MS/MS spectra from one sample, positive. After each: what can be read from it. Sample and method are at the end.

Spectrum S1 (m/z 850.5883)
strong (>30%): 850.595 [precursor] 832.589 [C48H83NO8P+ (H2O lost)]
medium (5-30%): 184.072 [C9H12O4+•]
weak (<5%): 667.519 791.511
Assignment: Likely the lipid PC 40:6;O (C48H84NO9P, [M+H]+). Retention 313 s.

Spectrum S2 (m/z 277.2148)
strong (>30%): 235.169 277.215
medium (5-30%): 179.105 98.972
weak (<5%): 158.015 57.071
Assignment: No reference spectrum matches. Formula candidates: C13H30ClN4+ (score 0.11, explains 62%). Losses from the precursor: C3H6 to 235.169. Retention 320 s.

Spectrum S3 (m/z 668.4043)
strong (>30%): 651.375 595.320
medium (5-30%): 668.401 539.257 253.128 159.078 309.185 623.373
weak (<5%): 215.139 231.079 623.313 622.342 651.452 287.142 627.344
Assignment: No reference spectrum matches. Formula candidates: C41H54N3O5+ (score 0.39, explains 74%). Losses from the precursor: NH3 to 651.375. Retention 325 s.

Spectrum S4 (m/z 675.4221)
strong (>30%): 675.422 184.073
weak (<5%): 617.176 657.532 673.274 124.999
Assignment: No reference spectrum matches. Formula candidates: C40H60NaO7+ (score 0.10, explains 59%). Retention 328 s.

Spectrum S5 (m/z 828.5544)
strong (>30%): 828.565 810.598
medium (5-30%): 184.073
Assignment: Best ion formula, uncertain: C48H79NO8P+. Retention 329 s.

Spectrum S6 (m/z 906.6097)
strong (>30%): 629.550 [C41H73O4+]
medium (5-30%): 889.580 [C47H86O13P+ (NH3 lost)]
weak (<5%): 806.565
Assignment: Ion C47H89NO13P+, likely [M+NH4]+ of C47H85O13P; structure open. Likely class: Glycerophospholipids. Retention 370 s.

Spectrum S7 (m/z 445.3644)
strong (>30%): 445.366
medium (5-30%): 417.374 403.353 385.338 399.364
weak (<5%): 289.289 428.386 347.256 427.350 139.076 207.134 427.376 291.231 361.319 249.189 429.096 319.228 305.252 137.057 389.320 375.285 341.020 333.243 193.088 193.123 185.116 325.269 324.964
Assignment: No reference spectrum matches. No formula scored well. Losses from the precursor: C2H2O to 403.353. Retention 401 s.

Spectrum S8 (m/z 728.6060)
strong (>30%): 587.529 710.590 [C42H80NO7+ (H2O lost)] 548.540 [C36H70NO2+]
medium (5-30%): 264.268 [C18H34N+] 586.526 530.531 [C36H68NO+] 338.276 585.525 [C39H69O3+] 339.281 337.270 566.553 [C36H72NO3+] 391.279
weak (<5%): 236.237 [C16H30N+] 390.276 282.278 392.282 532.546 566.532
Assignment: The ion is C42H82NO8+. Likely class: Sphingolipids. Retention 411 s.

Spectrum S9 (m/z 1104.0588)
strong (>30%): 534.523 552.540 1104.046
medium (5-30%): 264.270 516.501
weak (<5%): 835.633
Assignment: Best ion formula, uncertain: C70H139N2O6+. Much of the strong signal is not assigned to this ion. Retention 435 s.

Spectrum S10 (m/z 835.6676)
strong (>30%): 835.666 [precursor]
medium (5-30%): 776.593 [C44H84NNaO6P+ (C3H9N lost)] 652.599
weak (<5%): 833.001
Assignment: Likely the lipid SM 42:2;O2 (C47H93N2O6P, [M+Na]+). Retention 470 s.

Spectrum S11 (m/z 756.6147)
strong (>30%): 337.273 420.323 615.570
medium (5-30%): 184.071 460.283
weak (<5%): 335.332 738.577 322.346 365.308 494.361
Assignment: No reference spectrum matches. Formula candidates: C47H82NO6+ (score 0.53, explains 93%). Assuming C47H82NO6+: assigned ions: 615.570 C41H75O3+, 337.273 C21H37O3+, 335.332 C23H43O+, 322.346 C22H44N+. Retention 477 s.

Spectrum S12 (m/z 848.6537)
strong (>30%): 848.653 [precursor]
medium (5-30%): 790.627 [C48H87O6P+•] 184.073 [C5H15NO4P+]
weak (<5%): 789.574 845.947
Assignment: Ion C50H91NO7P+, likely [M+H]+ of C50H90NO7P; structure open. Retention 478 s.

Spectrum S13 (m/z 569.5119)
strong (>30%): 551.504 [C35H67O4+ (H2O lost)]
medium (5-30%): 313.271 569.508 [precursor]
weak (<5%): 109.098 313.286 313.256
Assignment: Best ion formula, uncertain: C35H69O5+. Another ion of the same compound would help confirm this. Retention 479 s.

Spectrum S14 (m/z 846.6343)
strong (>30%): 846.636 [precursor]
medium (5-30%): 787.560 [C45H81NaO7P+ (C3H9N lost)] 788.623
weak (<5%): 684.649 663.569 184.071 666.636 [C42H84NO4+] 641.587 843.940
Assignment: Ion C48H90NNaO7P+, likely [M+Na]+ of C48H90NO7P; structure open. Likely class: Glycerophospholipids. Retention 483 s.

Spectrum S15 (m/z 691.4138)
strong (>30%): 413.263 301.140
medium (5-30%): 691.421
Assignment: Best ion formula, uncertain: C40H60NaO8+. This scan alone may not settle the call. Retention 487 s.

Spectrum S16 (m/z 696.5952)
strong (>30%): 696.589 [precursor] 581.540 369.349 [C27H45+]
medium (5-30%): 679.430 655.312 661.550 309.281
weak (<5%): 661.575 511.229 399.321 579.540 623.375 679.578 511.261 59.062 632.607 399.350 580.551 678.630 679.516 632.641 367.336 363.305 580.511 293.212 567.323 275.209
Assignment: Best ion formula, uncertain: C45H78NO4+. The call may need more than this one scan. Retention 503 s.

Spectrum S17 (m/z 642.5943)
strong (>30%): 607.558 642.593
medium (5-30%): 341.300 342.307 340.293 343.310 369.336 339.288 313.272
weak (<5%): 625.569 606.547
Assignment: The ion is C39H78NO5+. The selected precursor is its M+2 isotope peak. Retention 510 s.

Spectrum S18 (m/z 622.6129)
strong (>30%): 604.603 [C40H78NO2+ (H2O lost)]
medium (5-30%): 622.613 [precursor] 264.269 [C18H34N+] 236.237 [C16H30N+] 586.593 [C40H76NO+ (2 H2O lost)]
weak (<5%): 282.279 [C18H36NO+] 574.593 254.249 250.253 252.269
Assignment: Tentatively the lipid Cer 40:1;O2 (C40H79NO3, [M+H]+). Retention 512 s.

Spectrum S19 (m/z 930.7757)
strong (>30%): 930.773 [precursor]
medium (5-30%): 895.738 [C57H99O7+ (H2O + NH3 lost)] 771.612 [C48H83O7+] 613.481 [C39H65O5+] 601.516 [C39H69O4+] 615.499 [C39H67O5+] 877.732 [C57H97O6+ (2 H2O + NH3 lost)]
weak (<5%): 489.362 577.516 [C37H69O4+] 913.752 [C57H101O8+ (NH3 lost)] 795.647 277.214 781.635 617.498 [C35H69O8+] 184.072 491.374 633.504 912.758 699.585 927.854 773.632 927.789 878.696 602.520
Assignment: Ion C57H104NO8+, likely [M+NH4]+ of C57H100O8; structure open. Likely class: Glycerolipids. Retention 516 s.

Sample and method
Run type: pooled QC
Method: positive mode QTOF
Study: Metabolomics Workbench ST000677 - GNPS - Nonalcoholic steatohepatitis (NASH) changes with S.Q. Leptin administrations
